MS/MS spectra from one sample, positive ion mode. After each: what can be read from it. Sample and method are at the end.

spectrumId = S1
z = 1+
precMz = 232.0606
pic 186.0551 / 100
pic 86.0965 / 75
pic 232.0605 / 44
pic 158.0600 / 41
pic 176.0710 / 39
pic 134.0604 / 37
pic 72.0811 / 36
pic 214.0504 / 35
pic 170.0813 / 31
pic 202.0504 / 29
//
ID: Ion formula probably C12H10NO4+. RT 0.5 min.

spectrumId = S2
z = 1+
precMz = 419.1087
pic 401.0980 / 100 C19H17N2O8+ loss of H2O
pic 419.1085 / 59 C19H19N2O9+ precursor
pic 383.0874 / 35 C19H15N2O7+ loss of 2 H2O
pic 402.1015 / 23
pic 384.0903 / 7
//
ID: Ion formula probably C19H19N2O9+. RT 0.5 min.

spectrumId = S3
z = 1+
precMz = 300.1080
pic 283.1289 / 100
pic 128.0709 / 81 C6H10NO2+ loss of C7H8O5
pic 116.0708 / 62 C5H10NO2+ loss of C8H8O5
pic 282.0973 / 43 C13H16NO6+ loss of H2O
pic 140.0709 / 41 C7H10NO2+ loss of C6H8O5
pic 227.1028 / 26
pic 115.0392 / 20 C5H7O3+ loss of C8H11NO4
pic 98.0602 / 18 C5H8NO+
pic 70.0655 / 18 C4H8N+
pic 208.0607 / 17 C10H10NO4+ loss of C3H8O3
//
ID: Ion formula probably C13H18NO7+. RT 0.5 min.

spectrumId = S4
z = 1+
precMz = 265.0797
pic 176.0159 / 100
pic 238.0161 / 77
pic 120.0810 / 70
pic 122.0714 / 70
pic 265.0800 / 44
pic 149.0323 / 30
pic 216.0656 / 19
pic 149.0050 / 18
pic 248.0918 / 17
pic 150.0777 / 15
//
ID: Ion C10H14N2NaO5+, likely [M+Na]+ of C10H14N2O5; structure open. RT 0.5 min.

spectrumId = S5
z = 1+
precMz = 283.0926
pic 130.0502 / 100 C5H8NO3+ loss of C7H7NO3
pic 154.0500 / 91 C7H8NO3+ loss of C5H7NO3
pic 84.0446 / 83 C4H6NO+ loss of C8H9NO5
pic 266.0660 / 30 C12H12NO6+ loss of NH3
pic 136.0397 / 22 C7H6NO2+ loss of C5H9NO4
pic 248.0551 / 12 C12H10NO5+ loss of H2O + NH3
pic 283.0923 / 11 C12H15N2O6+ precursor
pic 152.0567 / 7
pic 155.0532 / 7
pic 237.0873 / 5 C11H13N2O4+ loss of CH2O2
//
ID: Ion C12H15N2O6+, likely [M+H]+ of C12H14N2O6; structure open. Likely class: Carboxylic acids and derivatives. RT 0.6 min.
Ranked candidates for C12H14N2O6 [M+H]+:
NC(CCC(=O)Nc1ccc(O)c(C(=O)O)c1)C(=O)O: 0.06
NC(CCC(=O)Nc1cc(C(=O)O)ccc1O)C(=O)O (in silico): 0.04
something else: 0.90

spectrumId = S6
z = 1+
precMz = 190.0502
pic 172.0395 / 100 C10H6NO2+ loss of H2O
pic 190.0502 / 54 C10H8NO3+ precursor
pic 86.0965 / 16
pic 143.1182 / 12
pic 173.0429 / 10
pic 132.1022 / 9
pic 75.0556 / 4
//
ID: Ion formula probably C10H8NO3+. RT 0.6 min.

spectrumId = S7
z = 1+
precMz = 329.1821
pic 186.1240 / 100 C8H16N3O2+ loss of C6H9NO3
pic 116.0708 / 47 C5H10NO2+
pic 72.0811 / 40 C4H10N+
pic 214.1189 / 26 C9H16N3O3+ loss of C5H9NO2
pic 141.1025 / 21 C7H13N2O+ loss of C7H12N2O4
pic 169.0971 / 18 C8H13N2O2+ loss of C6H12N2O3
pic 127.0868 / 13 C6H11N2O+
pic 70.0654 / 12 C4H8N+
pic 187.1272 / 9
pic 89.0599 / 8 C4H9O2+
//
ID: [M+H]+ of C14H24N4O5; a weak lead is Asn-Val-Pro, CC(C)C(NC(=O)C(N)CC(N)=O)C(=O)N1CCCC1C(=O)O or something close to it. RT 0.7 min.
Ranked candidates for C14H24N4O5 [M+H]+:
Asn-Val-Pro, CC(C)C(NC(=O)C(N)CC(N)=O)C(=O)N1CCCC1C(=O)O: 0.36
something else: 0.64

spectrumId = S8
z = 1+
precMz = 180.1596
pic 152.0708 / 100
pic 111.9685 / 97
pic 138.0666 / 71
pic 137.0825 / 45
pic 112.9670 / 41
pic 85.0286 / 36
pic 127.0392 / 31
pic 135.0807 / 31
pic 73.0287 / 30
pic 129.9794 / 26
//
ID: Unassigned. RT 0.7 min.

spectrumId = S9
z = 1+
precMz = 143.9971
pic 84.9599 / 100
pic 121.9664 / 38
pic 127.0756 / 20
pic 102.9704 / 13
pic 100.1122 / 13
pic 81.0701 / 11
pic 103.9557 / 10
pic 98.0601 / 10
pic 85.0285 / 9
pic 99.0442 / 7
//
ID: Unknown. RT 0.7 min.

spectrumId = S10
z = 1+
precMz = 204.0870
pic 138.0553 / 100 C7H8NO2+ loss of CH6O3
pic 109.0650 / 35 C7H9O+ loss of CH5NO4
pic 126.0553 / 25 C6H8NO2+ loss of C2H6O3
pic 144.0658 / 25 C6H10NO3+ loss of C2H4O2
pic 169.0861 / 22
pic 123.0806 / 14
pic 168.0656 / 12 C8H10NO3+ loss of 2 H2O
pic 121.0651 / 11
pic 97.0649 / 10 C6H9O+ loss of C2H5NO4
pic 127.0756 / 10 C7H11O2+ loss of CH3NO3
//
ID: [M+H-H2O]+ of C8H15NO6; best candidate, uncertain: N-acetylglucosamine, CC(=O)NC1C(O)OC(CO)C(O)C1O. RT 0.8 min.
Ranked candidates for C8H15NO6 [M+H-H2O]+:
N-acetylglucosamine, CC(=O)NC1C(O)OC(CO)C(O)C1O: 0.61
N-Acetyl-D-Mannosamine, CC(=O)NC(C=O)C(O)C(O)C(O)CO: 0.17
CC(=O)NC1C(O)C(O)OC(CO)C1O: 0.03
something else: 0.19

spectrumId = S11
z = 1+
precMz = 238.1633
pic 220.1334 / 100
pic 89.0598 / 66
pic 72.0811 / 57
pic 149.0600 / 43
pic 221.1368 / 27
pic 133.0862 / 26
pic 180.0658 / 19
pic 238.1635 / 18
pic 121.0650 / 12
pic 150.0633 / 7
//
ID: Ion C13H21N2O2+, likely [M+H]+ of C13H20N2O2; structure open. What was isolated is the M+1 isotope of that ion. RT 1.0 min.

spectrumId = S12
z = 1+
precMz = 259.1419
pic 259.1418 / 100 C13H20N2NaO2+ precursor
pic 143.1070 / 5 C8H15O2+ loss of C5H5N2Na
pic 240.1594 / 5
pic 242.1756 / 4
pic 89.0599 / 3
pic 125.0965 / 3 C8H13O+ loss of C5H7N2NaO
pic 101.0598 / 2 C5H9O2+ loss of C8H11N2Na
pic 113.0599 / 2 C6H9O2+ loss of C7H11N2Na
pic 107.0856 / 2 C8H11+ loss of C5H9N2NaO2
pic 143.0702 / 2 C8H10NNa+•
//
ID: Ion formula probably C13H20N2NaO2+. This ion alone may not settle the call. RT 1.0 min.

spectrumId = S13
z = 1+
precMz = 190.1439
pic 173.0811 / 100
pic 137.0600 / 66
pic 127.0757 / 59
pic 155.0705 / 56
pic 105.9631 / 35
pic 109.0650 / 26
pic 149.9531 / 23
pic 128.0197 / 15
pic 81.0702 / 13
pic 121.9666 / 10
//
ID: Composition C9H20NO3+; not identified further. Much of the strong signal is not assigned to this ion. RT 1.3 min.

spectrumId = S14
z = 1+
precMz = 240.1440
pic 73.0287 / 100 C3H5O2+ loss of C6H17NO4
pic 89.0598 / 75 C4H9O2+ (*CCOCCO)
pic 195.1230 / 45 C8H19O5+ loss of CH3NO
pic 133.0861 / 44 C6H13O3+ (*CCOCCOCCO)
pic 99.0443 / 16 C5H7O2+ loss of C4H15NO4
pic 60.0812 / 14
pic 223.1177 / 13 C9H19O6+ loss of NH3
pic 123.0807 / 10 C8H11O+ loss of CH11NO5
pic 181.0497 / 10
pic 163.0758 / 10
//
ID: Likely 2-[2-[2-(2-hydroxyethoxy)ethoxy]ethoxy]ethyl formate, O=COCCOCCOCCOCCO (C9H18O6, [M+NH4]+). RT 1.3 min.
Ranked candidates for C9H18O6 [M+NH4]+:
2-[2-[2-(2-hydroxyethoxy)ethoxy]ethoxy]ethyl formate, O=COCCOCCOCCOCCO: 0.71
something else: 0.29

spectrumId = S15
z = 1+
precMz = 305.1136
pic 152.0708 / 100 C8H10NO2+ loss of C7H7NO3
pic 134.0604 / 16 C8H8NO+ loss of C7H9NO4
pic 126.0916 / 10 C7H12NO+ loss of C8H5NO4
pic 153.0741 / 10
pic 90.9768 / 5
pic 265.0685 / 4
//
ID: Ion formula probably C15H17N2O5+. RT 1.4 min.
Ranked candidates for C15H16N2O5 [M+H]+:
Cc1ncc(CO)c(CNc2cc(C(=O)O)ccc2O)c1O (in silico): 0.10
something else: 0.90

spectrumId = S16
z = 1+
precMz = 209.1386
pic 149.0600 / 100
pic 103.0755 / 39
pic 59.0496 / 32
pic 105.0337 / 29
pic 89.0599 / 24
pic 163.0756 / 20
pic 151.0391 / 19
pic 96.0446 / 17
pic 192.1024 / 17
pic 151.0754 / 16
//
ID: Ion C9H21O5+, likely [M+H]+ of C9H20O5; structure open. Much of the strong signal is not assigned to this ion. RT 1.5 min.

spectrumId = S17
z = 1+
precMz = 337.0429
pic 249.0636 / 100 C13H10N2NaO2+ loss of C2O4
pic 293.0539 / 34 C14H10N2NaO4+ loss of CO2
pic 250.0676 / 19
pic 337.0435 / 10 C15H10N2NaO6+ precursor
pic 319.0333 / 9 C15H8N2NaO5+ loss of H2O
pic 204.9649 / 7
pic 101.0599 / 6
pic 106.9780 / 6
pic 167.9683 / 6
pic 109.0612 / 6
//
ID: Ion C15H10N2NaO6+, likely [M+Na]+ of C15H10N2O6; structure open. This ion alone may not settle the call. RT 1.8 min.

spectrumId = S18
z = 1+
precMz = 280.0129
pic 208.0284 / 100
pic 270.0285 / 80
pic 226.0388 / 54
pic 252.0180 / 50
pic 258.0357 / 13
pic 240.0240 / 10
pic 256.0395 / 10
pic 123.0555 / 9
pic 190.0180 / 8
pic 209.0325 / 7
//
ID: Losses from the precursor: CO to 252.0180. RT 2.0 min.

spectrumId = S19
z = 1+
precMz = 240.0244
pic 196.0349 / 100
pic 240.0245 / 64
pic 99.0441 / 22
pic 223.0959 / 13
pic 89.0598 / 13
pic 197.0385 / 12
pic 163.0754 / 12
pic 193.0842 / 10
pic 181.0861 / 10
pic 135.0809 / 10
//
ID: Losses from the precursor: CO2 to 196.0349. RT 2.0 min.

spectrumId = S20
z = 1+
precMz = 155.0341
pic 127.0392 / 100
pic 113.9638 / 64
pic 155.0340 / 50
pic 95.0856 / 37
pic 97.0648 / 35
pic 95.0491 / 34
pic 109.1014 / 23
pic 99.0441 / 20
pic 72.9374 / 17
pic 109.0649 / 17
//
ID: Composition C7H7O4+; not identified further. RT 2.1 min.

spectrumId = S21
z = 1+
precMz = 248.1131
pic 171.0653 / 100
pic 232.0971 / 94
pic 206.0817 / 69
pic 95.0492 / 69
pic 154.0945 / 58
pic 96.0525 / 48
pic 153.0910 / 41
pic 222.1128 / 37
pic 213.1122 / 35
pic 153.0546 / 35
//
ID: Ion C10H18NO6+, likely [M+NH4]+ of C10H14O6; structure open. RT 2.1 min.

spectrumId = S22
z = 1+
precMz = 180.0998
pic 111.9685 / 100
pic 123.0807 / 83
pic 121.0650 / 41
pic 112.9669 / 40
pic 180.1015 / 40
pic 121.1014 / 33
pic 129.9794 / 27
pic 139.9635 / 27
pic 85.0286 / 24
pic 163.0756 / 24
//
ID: Composition C8H15NNaO2+; not identified further. This ion alone may not settle the call. RT 2.2 min.

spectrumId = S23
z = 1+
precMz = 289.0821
pic 289.0821 / 100 C14H13N2O5+ precursor
pic 271.0715 / 87 C14H11N2O4+ loss of H2O
pic 90.9767 / 22
pic 272.0748 / 14
pic 178.0503 / 13 C9H8NO3+ loss of C5H5NO2
pic 90.0914 / 13
pic 255.1230 / 12
pic 253.1076 / 12
pic 99.0442 / 10 C5H7O2+ loss of C9H6N2O3
pic 237.1123 / 10
//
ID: Ion C14H13N2O5+, likely [M+H]+ of C14H12N2O5; structure open. RT 2.3 min.
Ranked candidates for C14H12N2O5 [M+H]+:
4-(4-methoxyanilino)-3-nitrobenzoic acid, COc1ccc(Nc2ccc(C(=O)O)cc2[N+](=O)[O-])cc1: 0.10
4-[(3-methoxyphenyl)amino]-3-nitrobenzoic acid, COc1cccc(Nc2ccc(C(=O)O)cc2[N+](=O)[O-])c1: 0.06
2-(4-methoxyanilino)-5-nitrobenzoic acid, COc1ccc(Nc2ccc([N+](=O)[O-])cc2C(=O)O)cc1: 0.03
something else: 0.81

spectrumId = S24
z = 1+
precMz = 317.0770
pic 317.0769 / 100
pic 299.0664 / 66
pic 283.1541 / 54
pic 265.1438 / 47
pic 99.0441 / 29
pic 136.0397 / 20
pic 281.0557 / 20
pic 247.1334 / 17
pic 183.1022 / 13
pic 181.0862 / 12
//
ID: Losses from the precursor: H2O to 299.0664, 2 H2O to 281.0557. Small ions: 99.0441 C5H7O2+. RT 2.4 min.

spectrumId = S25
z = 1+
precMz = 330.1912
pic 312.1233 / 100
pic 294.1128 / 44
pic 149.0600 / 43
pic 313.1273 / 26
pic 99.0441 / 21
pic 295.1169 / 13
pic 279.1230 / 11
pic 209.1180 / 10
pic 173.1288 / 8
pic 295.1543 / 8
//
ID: Ion formula probably C16H28NO6+. This scan alone may not settle the call. Much of the strong signal is not assigned to this ion. RT 2.6 min.

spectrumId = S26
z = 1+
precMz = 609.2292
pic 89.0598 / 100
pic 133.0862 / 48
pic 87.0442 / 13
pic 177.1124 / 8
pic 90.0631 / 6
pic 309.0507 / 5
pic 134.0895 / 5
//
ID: Small ions: 133.0862 C6H13O3+, 89.0598 C4H9O2+, 87.0442 C4H7O2+. Commonly read as 133.0862 (polyethylene glycol unit), 89.0598 (polyethylene glycol unit), though other structures fit. Tentative formulas, best first: C28H37N2O13+ (score 0.43, explains 84%). RT 2.8 min.

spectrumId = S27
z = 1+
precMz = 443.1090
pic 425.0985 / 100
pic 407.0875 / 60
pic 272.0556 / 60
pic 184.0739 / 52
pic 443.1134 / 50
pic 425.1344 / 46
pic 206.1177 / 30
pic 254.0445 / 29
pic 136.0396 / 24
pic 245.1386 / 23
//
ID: Losses from the precursor: H2O to 425.0985, 2 H2O to 407.0875. Tentative formulas, best first: C21H19N2O9+ (score 0.61, explains 65%); C19H21F2N2O6S+ (score 0.20, explains 78%); C18H20FN2O10+ (score 0.18, explains 73%). Under C21H19N2O9+: fragments: 425.0985 C21H17N2O8+, 407.0875 C21H15N2O7+, 272.0556 C14H10NO5+, 254.0445 C14H8NO4+, 136.0396 C7H6NO2+. RT 2.8 min.

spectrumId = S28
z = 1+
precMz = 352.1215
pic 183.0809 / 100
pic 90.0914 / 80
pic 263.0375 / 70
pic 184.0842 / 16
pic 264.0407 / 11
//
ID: Small ions: 90.0914 C4H12NO+. Tentative formulas, best first: C17H22NO5S+ (score 0.25, explains 79%). RT 2.9 min.

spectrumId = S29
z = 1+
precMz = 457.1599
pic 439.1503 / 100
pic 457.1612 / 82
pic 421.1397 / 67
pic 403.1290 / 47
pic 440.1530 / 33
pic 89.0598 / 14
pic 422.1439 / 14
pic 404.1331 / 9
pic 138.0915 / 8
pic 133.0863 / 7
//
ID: Losses from the precursor: H2O to 439.1503, 2 H2O to 421.1397, 3 H2O to 403.1290. Small ions: 138.0915 C8H12NO+, 133.0863 C6H13O3+, 89.0598 C4H9O2+. Tentative formulas, best first: C21H26N2NaO8+ (score 0.11, explains 70%). RT 3.0 min.

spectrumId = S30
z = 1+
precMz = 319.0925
pic 319.0927 / 100 C15H15N2O6+ precursor
pic 301.0820 / 62 C15H13N2O5+ loss of H2O
pic 283.0714 / 19 C15H11N2O4+ loss of 2 H2O
pic 255.0764 / 13 C14H11N2O3+ loss of CH2O2 + H2O
pic 99.0442 / 12 C5H7O2+
pic 302.0853 / 10
pic 245.1385 / 9
pic 283.1541 / 8
pic 101.0600 / 7 C5H9O2+
pic 301.1654 / 7
//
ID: Ion C15H15N2O6+, likely [M+H]+ of C15H14N2O6; structure open. RT 3.0 min.
Ranked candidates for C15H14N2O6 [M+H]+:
CC(=O)c1c(O)oc(=O)c(C(C)=Nc2ccc(O)c(N)c2)c1O: 0.14
CC1=C(C(=O)O)C(c2cccc([N+](=O)[O-])c2)C(C(=O)O)=C(C)N1: 0.05
something else: 0.81

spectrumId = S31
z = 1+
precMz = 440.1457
pic 405.1085 / 100 C22H17N2O6+ loss of H2O + NH3
pic 422.1351 / 70 C22H20N3O6+ loss of H2O
pic 440.1460 / 60 C22H22N3O7+ precursor
pic 387.0980 / 40 C22H15N2O5+ loss of 2 H2O + NH3
pic 406.1118 / 26
pic 167.0707 / 17 C9H11O3+
pic 423.1393 / 16
pic 297.0522 / 12 C15H9N2O5+ loss of C7H13NO2
pic 388.1020 / 11
pic 359.1038 / 10 C21H15N2O4+ loss of CH7NO3
//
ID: Ion C22H22N3O7+, likely [M+H]+ of C22H21N3O7; structure open. RT 3.0 min.

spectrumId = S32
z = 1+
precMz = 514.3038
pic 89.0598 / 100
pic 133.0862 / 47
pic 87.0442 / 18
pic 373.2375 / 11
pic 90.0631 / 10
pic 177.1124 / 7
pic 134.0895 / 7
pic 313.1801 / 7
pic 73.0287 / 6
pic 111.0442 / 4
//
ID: Small ions: 133.0862 C6H13O3+, 89.0598 C4H9O2+, 87.0442 C4H7O2+, 73.0287 C3H5O2+. Commonly read as 133.0862 (polyethylene glycol unit), 89.0598 (polyethylene glycol unit), though other structures fit. RT 3.2 min.

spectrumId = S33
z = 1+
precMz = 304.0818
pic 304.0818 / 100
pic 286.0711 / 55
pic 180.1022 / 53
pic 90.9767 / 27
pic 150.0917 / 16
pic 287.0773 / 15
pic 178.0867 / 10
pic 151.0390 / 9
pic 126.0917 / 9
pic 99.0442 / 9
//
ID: Ion formula probably C15H14NO6+. RT 3.3 min.

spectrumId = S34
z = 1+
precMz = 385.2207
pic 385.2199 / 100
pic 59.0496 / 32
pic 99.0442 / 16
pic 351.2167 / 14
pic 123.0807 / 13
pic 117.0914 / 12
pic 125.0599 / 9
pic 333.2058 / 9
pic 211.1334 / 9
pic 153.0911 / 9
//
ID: Small ions: 125.0599 C7H9O2+, 123.0807 C8H11O+, 117.0914 C6H13O2+, 99.0442 C5H7O2+, 59.0496 C3H7O+. RT 3.5 min.

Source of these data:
Organism: Homo sapiens
Instrument: Q Exactive
Study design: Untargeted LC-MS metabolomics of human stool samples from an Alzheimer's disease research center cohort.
This injection: material: stool
Dataset: U19 Stanford ADRC Samples
Tags: metabolomics, stool samples
